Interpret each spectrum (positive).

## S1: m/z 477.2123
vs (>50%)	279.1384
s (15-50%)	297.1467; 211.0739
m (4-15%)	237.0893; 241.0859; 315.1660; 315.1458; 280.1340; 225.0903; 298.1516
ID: Tentative composition C25H33O9+. Another ion of the same compound would help confirm this. (p = 0.61). Retention 2.9 min.
Fragment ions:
315.1458: C15H23O7+
297.1467: C19H21O3+
279.1384: C19H19O2+
241.0859: C15H13O3+
237.0893: C16H13O2+
225.0903: C15H13O2+
211.0739: C14H11O2+

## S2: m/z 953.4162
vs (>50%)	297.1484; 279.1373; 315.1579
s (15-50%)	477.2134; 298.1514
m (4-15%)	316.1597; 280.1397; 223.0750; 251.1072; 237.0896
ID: Tentative composition C50H65O18+. (p = 0.88). Retention 3.5 min.
Candidates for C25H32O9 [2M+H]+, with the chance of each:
OCC1OC(OC2CCc3ccc(O)c(c3)-c3cc(ccc3O)CCC(O)C2)C(O)C(O)C1O: 0.24
none of these: 0.76
Fragment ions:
477.2134: C25H33O9+
315.1579: C19H23O4+
297.1484: C19H21O3+
279.1373: C19H19O2+
251.1072: C17H15O2+
237.0896: C16H13O2+
223.0750: C15H11O2+

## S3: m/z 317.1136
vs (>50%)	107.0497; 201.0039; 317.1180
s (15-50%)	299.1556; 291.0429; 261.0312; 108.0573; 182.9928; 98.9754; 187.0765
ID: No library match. Formula: undetermined. By mass alone: 107.0497 C7H7O+. Retention 3.8 min.

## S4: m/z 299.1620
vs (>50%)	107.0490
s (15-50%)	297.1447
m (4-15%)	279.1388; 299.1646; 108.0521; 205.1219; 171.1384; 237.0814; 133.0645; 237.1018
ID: Ion C19H23O3+, likely [M+H]+ of C19H22O3; structure open. (p = 0.76). Retention 4.0 min.
Fragment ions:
299.1646: C19H23O3+ (precursor)
205.1219: C13H17O2+ loss of C6H6O
133.0645: C9H9O+
107.0490: C7H7O+

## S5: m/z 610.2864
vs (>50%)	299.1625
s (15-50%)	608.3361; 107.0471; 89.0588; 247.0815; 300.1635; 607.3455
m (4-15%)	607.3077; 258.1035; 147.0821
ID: Tentative composition C30H44NO12+. (p = 0.53). Retention 4.0 min.
Candidates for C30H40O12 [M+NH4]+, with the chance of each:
O=C(CCCCc1ccc(OC2OC(COC3OCC(O)(CO)C3O)C(O)C(O)C2O)cc1)CCc1ccc(O)cc1: 0.21
none of these: 0.79
Fragment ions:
299.1625: C19H23O3+
258.1035: C19H14O+•
247.0815: C10H15O7+
89.0588: C4H9O2+

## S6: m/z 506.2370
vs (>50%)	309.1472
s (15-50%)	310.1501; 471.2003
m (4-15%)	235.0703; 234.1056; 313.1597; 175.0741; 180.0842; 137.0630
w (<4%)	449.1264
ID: Ion C26H36NO9+, likely [M+NH4]+ of C26H32O9; structure open. (p = 0.77). Retention 4.1 min.
Fragment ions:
471.2003: C26H31O8+ loss of H2O + NH3
313.1597: C23H21O+
309.1472: C20H21O3+
175.0741: C11H11O2+

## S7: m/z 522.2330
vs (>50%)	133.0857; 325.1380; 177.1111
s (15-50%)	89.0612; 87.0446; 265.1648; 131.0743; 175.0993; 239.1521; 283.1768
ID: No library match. Formula: undetermined. By mass alone: 87.0446 C4H7O2+. Retention 4.2 min.

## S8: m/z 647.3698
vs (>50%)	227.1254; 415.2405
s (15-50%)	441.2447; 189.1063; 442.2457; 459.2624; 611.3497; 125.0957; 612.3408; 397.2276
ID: Tentative composition C31H55N2O12+. Another ion of the same compound would help confirm this. (p = 0.76). Retention 5.2 min.
Fragment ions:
612.3408: C31H50NO11+ loss of H2O + NH3
611.3497: C31H51N2O10+ loss of 2 H2O
442.2457: C22H36NO8+
125.0957: C8H13O+

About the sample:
Sample origin: Homo sapiens
Acquired on: maXis
Preparation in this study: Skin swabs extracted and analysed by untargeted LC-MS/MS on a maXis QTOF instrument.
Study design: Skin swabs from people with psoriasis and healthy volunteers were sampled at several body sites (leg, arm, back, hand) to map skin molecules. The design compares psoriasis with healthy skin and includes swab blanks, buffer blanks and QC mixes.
Clinical group: healthy
Material: skin swab
Data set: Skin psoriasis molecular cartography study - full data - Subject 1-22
